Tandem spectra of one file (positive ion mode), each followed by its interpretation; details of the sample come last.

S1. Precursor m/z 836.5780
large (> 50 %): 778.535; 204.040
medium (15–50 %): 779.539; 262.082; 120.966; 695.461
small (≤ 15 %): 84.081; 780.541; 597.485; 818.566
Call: Best ion formula, uncertain: C45H84NNaO9P+. Confidence 0.54. RT 1177 s.
Fragment ions: 84.081 C5H10N+; 204.040 C5H12NNaO4P+; 262.082 C8H18NNaO5P+; 818.566 C45H82NNaO8P+ loss of H2O
Possible structures for C45H84NO9P [M+Na]+ (probability): CCCCCC=CCC=CCCCCCCCC(=O)OC(COC(=O)CCCCCCCCCCCCCCC)COP(=O)(O)OCCNC(=O)CCCCC 0.30; CCCCCCCCC=CCCCCCCCC(=O)OCC(COP(=O)(O)OCCNC(=O)CCCCC)OC(=O)CCCCC=CCCCCCCCCC 0.05; CCCCC=CCCCCCCCC(=O)OCC(COP(=O)(O)OCCNC(=O)CCCCC)OC(=O)CCCCCCCCCC=CCCCCCCCC 0.04; something else 0.61

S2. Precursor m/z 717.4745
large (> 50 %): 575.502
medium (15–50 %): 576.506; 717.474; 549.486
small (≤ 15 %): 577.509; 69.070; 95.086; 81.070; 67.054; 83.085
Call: By mass alone: 95.086 C7H11+, 83.085 C6H11+, 81.070 C6H9+, 69.070 C5H9+, 67.054 C5H7+. Tentative formulas, best first: C38H70O10P+ (score 0.17, explains 100%). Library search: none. RT 993 s.

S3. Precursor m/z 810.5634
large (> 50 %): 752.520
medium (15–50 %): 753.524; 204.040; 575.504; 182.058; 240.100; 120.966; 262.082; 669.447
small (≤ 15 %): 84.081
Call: By mass alone: 84.081 C5H10N+. No formula scored well. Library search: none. RT 1175 s.

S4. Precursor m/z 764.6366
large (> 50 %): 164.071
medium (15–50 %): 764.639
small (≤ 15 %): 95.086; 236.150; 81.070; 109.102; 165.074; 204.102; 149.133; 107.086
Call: By mass alone: 149.133 C11H17+, 109.102 C8H13+, 107.086 C8H11+, 95.086 C7H11+, 81.070 C6H9+. No formula scored well. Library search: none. RT 1459 s.

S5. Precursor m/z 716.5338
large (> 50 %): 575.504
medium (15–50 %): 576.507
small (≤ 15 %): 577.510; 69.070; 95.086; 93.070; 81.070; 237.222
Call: By mass alone: 95.086 C7H11+, 93.070 C7H9+, 81.070 C6H9+, 69.070 C5H9+. No formula scored well. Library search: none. RT 895 s.

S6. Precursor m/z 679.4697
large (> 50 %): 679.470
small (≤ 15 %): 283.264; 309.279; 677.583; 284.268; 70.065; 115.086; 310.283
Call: By mass alone: 115.086 C5H11N2O+, 70.065 C4H8N+. No formula scored well. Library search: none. RT 1572 s.

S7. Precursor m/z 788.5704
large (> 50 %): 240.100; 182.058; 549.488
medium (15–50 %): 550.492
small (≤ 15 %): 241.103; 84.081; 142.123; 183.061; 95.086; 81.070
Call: By mass alone: 142.123 C8H16NO+, 95.086 C7H11+, 84.081 C5H10N+, 81.070 C6H9+. No formula scored well. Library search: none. RT 1133 s.

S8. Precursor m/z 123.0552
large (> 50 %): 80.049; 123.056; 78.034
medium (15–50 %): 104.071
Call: [M+H]+ of C6H6N2O; best candidate, uncertain: Nicotinamide, NC(=O)c1cccnc1. Confidence 0.58. RT 103 s.
Fragment ions: 78.034 C5H4N+ loss of CH3NO; 80.049 C5H6N+ loss of HNCO; 123.056 precursor
Possible structures for C6H6N2O [M+H]+ (probability): Nicotinamide, NC(=O)c1cccnc1 0.58; 4,5-dihydro-1H-pyrrolo[3,4-b]pyrrol-6-one, O=C1NCc2cc[nH]c21 0.04; Picolinamide, NC(=O)c1ccccn1 0.03; something else 0.35

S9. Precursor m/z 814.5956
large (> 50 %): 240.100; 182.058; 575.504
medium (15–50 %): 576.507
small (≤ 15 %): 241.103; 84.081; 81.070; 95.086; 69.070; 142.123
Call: Best ion formula, uncertain: C45H85NO9P+. Confidence 0.58. RT 1179 s.
Fragment ions: 69.070 C5H9+; 81.070 C6H9+; 84.081 C5H10N+; 95.086 C7H11+; 142.123 C8H16NO+; 182.058 C5H13NO4P+; 240.100 C8H19NO5P+; 575.504 C37H67O4+

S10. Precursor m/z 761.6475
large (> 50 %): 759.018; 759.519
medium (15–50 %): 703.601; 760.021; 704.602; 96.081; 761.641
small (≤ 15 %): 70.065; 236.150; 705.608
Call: By mass alone: 96.081 C6H10N+, 70.065 C4H8N+. No formula scored well. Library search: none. RT 1607 s.

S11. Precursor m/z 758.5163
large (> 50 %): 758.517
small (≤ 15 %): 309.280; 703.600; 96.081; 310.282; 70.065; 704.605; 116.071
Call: By mass alone: 116.071 C5H10NO2+, 96.081 C6H10N+, 70.065 C4H8N+. No formula scored well. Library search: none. RT 1613 s.

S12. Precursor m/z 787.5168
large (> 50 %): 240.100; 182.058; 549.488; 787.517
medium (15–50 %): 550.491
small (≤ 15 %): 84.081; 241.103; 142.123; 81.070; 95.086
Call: By mass alone: 142.123 C8H16NO+, 95.086 C7H11+, 84.081 C5H10N+, 81.070 C6H9+. No formula scored well. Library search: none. RT 1138 s.

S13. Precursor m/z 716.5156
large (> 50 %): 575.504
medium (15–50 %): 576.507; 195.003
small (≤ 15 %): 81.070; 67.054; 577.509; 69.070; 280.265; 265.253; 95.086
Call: By mass alone: 95.086 C7H11+, 81.070 C6H9+, 69.070 C5H9+, 67.054 C5H7+. No formula scored well. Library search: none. RT 1240 s.

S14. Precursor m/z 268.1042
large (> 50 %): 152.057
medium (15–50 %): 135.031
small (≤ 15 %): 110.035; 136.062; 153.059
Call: [M+H]+ of C10H13N5O4; best candidate, uncertain: 2'-Deoxyguanosine, N=c1nc(O)c2ncn(C3CC(O)C(CO)O3)c2[nH]1. Class: Purine nucleosides. Confidence 0.58. RT 218 s.
Fragment ions: 110.035 C4H4N3O+; 135.031 C5H3N4O+; 136.062 C5H6N5+; 152.057 C5H6N5O+
Possible structures for C10H13N5O4 [M+H]+ (probability): 2'-Deoxyguanosine, N=c1nc(O)c2ncn(C3CC(O)C(CO)O3)c2[nH]1 0.58; something else 0.42

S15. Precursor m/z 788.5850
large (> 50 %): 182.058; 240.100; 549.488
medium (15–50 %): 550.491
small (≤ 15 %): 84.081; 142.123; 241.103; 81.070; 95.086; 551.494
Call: By mass alone: 95.086 C7H11+, 84.081 C5H10N+, 81.070 C6H9+. No formula scored well. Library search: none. RT 1141 s.

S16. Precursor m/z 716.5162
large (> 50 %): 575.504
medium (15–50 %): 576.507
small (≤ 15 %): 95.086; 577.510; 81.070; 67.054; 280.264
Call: By mass alone: 95.086 C7H11+, 81.070 C6H9+, 67.054 C5H7+. No formula scored well. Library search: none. RT 905 s.

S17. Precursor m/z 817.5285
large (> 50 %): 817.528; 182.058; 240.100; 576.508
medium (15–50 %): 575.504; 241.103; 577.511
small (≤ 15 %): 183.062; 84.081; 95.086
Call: By mass alone: 95.086 C7H11+, 84.081 C5H10N+. No formula scored well. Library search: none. RT 1210 s.

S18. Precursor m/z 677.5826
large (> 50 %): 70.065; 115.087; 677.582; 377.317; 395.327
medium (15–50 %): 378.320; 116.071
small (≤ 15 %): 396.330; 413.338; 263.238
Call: Tentatively CCCCCCCCC=CCCCCCCCC(=O)OC(C=CCCCCCCCC)CCCCCCC(=O)NC(CCCN)C(=O)O or a related isomer (C41H76N2O5, [M+H]+). Confidence 0.52. RT 1647 s.
Fragment ions: 70.065 C4H8N+; 115.087 C5H11N2O+; 116.071 C5H10NO2+; 263.238 C18H31O+; 377.317 C23H41N2O2+; 395.327 C23H43N2O3+; 413.338 C23H45N2O4+; 677.582 precursor
Possible structures for C41H76N2O5 [M+H]+ (probability): CCCCCCCCC=CCCCCCCCC(=O)OC(C=CCCCCCCCC)CCCCCCC(=O)NC(CCCN)C(=O)O 0.18; something else 0.82

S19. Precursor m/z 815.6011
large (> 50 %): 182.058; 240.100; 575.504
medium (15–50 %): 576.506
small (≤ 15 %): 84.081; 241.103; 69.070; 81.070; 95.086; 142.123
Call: By mass alone: 142.123 C8H16NO+, 95.086 C7H11+, 84.081 C5H10N+, 81.070 C6H9+, 69.070 C5H9+. No formula scored well. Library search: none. RT 1174 s.

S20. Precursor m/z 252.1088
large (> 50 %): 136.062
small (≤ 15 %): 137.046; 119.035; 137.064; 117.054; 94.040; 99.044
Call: [M+H]+ of C10H13N5O3; best candidate, uncertain: Deoxyadenosine, Nc1ncnc2c1ncn2C1CC(O)C(CO)O1. Confidence 0.60. RT 174 s.
Fragment ions: 117.054 C5H9O3+; 119.035 C5H3N4+; 136.062 C5H6N5+; 137.046 C5H5N4O+
Possible structures for C10H13N5O3 [M+H]+ (probability): Deoxyadenosine, Nc1ncnc2c1ncn2C1CC(O)C(CO)O1 0.60; 5'-deoxyadenosine, CC1OC(n2cnc3c(N)ncnc32)C(O)C1O 0.04; cordycepin, Nc1ncnc2c1ncn2C1OC(CO)CC1O 0.04; something else 0.32

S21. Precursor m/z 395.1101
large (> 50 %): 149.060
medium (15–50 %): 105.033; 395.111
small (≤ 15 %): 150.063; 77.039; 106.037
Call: Best ion formula, uncertain: C20H20NaO7+. Confidence 0.68. RT 857 s.
Fragment ions: 77.039 C6H5+; 105.033 C7H5O+; 149.060 C9H9O2+; 395.111 precursor
Possible structures for C20H20O7 [M+Na]+ (probability): O=C(COCCOC(=O)c1ccccc1)OCCOC(=O)c1ccccc1 (in silico) 0.15; something else 0.85

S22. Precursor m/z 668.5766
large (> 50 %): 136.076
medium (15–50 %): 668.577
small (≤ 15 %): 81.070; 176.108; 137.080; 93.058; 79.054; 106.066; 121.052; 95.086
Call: Best ion formula, uncertain: C47H74NO+. Confidence 0.56. RT 1381 s.
Fragment ions: 79.054 C6H7+; 81.070 C6H9+; 95.086 C7H11+; 106.066 C7H8N+; 136.076 C8H10NO+; 176.108 C11H14NO+; 668.577 precursor

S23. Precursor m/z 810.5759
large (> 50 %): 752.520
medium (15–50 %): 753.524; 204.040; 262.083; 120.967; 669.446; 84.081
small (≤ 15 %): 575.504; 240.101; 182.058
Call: By mass alone: 84.081 C5H10N+. No formula scored well. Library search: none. RT 1146 s.

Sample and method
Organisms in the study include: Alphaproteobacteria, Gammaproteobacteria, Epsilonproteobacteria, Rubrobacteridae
Acquired on: maXis
Preparation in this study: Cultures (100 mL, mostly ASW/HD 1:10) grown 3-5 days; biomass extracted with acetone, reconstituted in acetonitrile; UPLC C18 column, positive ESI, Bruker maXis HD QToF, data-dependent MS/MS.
Material: bacterial cells
Extract: acetone extract of biomass
Method: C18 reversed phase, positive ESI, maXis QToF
Title: A metabolomics toolbox to assess and compare the metabolic potential of unexplored recalcitrant bacteria
